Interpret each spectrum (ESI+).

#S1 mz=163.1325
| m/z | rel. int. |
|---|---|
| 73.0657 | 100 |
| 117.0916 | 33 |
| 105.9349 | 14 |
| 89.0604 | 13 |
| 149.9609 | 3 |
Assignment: Assigned ions: 117.0916 C6H13O2+, 73.0657 C4H9O+. [M+H]+ of C8H18O3, probably Diethylene glycol diethyl ether, CCOCCOCCOCC. Likely class: Organooxygen compounds. Estimated probability 0.75. RT 538 s. Collision energy 30.
Structure candidates for C8H18O3 [M+H]+, most likely first: Diethylene glycol diethyl ether, CCOCCOCCOCC 75%; 3,3-diethoxybutan-2-ol, CCOC(C)(OCC)C(C)O 3%; not listed 22%

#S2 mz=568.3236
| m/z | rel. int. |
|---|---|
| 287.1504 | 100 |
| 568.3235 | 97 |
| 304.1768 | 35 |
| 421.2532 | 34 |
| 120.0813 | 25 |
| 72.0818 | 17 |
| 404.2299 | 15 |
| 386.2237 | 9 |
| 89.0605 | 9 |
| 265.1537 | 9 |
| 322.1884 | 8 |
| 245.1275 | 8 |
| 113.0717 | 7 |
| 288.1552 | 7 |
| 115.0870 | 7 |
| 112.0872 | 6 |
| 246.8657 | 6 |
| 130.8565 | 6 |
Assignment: Fragment formulas: 304.1768 C15H22N5O2+, 287.1504 C15H19N4O2+, 120.0813 C8H10N+. Likely formula C29H41N7O5 ([M+H]+, ion C29H42N7O5+). Likely class: Polypeptides. Estimated probability 0.89. RT 538 s. Collision energy 30.

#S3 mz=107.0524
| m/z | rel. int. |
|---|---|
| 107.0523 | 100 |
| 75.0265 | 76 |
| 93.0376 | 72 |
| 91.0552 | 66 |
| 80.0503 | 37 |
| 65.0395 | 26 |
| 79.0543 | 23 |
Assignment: Assigned ions: 93.0376 C3H9OS+, 75.0265 C3H7S+. Likely formula C4H10OS ([M+H]+, ion C4H11OS+). RT 540 s. Collision energy 30.

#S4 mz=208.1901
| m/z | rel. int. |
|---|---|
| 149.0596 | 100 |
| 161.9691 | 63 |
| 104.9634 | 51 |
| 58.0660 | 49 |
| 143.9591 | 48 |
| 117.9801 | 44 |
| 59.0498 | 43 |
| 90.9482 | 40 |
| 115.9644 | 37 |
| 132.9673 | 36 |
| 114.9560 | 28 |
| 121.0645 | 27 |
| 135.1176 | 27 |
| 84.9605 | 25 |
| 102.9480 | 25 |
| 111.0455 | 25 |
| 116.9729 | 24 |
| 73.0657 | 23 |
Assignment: Tentative composition C10H26NO3+. This ion alone may not settle the call. Much of the strong signal is not assigned to this ion. RT 536 s. Collision energy 30.

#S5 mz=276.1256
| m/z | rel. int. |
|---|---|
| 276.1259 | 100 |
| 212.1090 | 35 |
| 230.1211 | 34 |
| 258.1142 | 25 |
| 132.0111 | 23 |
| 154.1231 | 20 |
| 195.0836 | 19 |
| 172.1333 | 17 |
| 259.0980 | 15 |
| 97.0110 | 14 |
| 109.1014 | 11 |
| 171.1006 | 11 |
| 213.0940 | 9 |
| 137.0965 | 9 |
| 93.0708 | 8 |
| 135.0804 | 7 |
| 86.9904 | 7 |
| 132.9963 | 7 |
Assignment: Fragment formulas: 230.1211 C11H20NO2S+, 195.0836 C11H15OS+, 154.1231 C9H16NO+, 132.0111 C4H6NO2S+. Ion formula C12H22NO4S+; adduct and structure open. Likely class: Carboxylic acids and derivatives. Estimated probability 1.00. RT 537 s. Collision energy 30.

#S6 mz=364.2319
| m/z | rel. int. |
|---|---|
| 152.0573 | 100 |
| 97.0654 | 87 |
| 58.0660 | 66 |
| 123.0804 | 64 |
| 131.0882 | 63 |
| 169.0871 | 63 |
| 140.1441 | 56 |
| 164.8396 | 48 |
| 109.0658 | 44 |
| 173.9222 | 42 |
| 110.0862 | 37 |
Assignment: Tentative composition C17H34NO7+. This ion alone may not settle the call. Estimated probability 0.75. RT 536 s. Collision energy 30.

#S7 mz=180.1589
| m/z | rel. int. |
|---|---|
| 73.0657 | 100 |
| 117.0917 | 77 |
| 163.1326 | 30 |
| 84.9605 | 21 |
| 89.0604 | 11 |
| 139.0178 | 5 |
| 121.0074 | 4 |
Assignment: Fragments: 117.0917 C6H13O2+, 73.0657 C4H9O+. [M+NH4]+ of C8H18O3, probably Diethylene glycol diethyl ether, CCOCCOCCOCC. Likely class: Organooxygen compounds. Estimated probability 0.75. RT 537 s. Collision energy 30.
Structure candidates for C8H18O3 [M+NH4]+, most likely first: Diethylene glycol diethyl ether, CCOCCOCCOCC 75%; not listed 25%

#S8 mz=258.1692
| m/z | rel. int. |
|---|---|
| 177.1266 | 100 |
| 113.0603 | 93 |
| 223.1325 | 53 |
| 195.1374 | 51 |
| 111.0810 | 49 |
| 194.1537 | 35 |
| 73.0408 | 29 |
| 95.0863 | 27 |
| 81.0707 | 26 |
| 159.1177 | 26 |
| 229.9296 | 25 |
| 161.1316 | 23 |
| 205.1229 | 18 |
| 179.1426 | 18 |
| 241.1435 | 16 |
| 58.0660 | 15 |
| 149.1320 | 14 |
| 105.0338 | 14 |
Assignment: Peaks explained: 194.1537 C12H20NO+, 113.0603 C6H9O2+, 111.0810 C7H11O+. Ion formula C13H24NO4+; adduct and structure open. Estimated probability 0.93. RT 535 s. Collision energy 30.

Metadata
Organism: Homo sapiens
Acquired on: Agilent 6545 QTOF
Preparation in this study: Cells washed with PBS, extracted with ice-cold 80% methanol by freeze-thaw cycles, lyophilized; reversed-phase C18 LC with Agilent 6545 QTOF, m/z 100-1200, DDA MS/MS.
Material: breast cancer cells
Genotype: control (empty vector)
Extract: 80% methanol
Strain: MDA-MB-231
This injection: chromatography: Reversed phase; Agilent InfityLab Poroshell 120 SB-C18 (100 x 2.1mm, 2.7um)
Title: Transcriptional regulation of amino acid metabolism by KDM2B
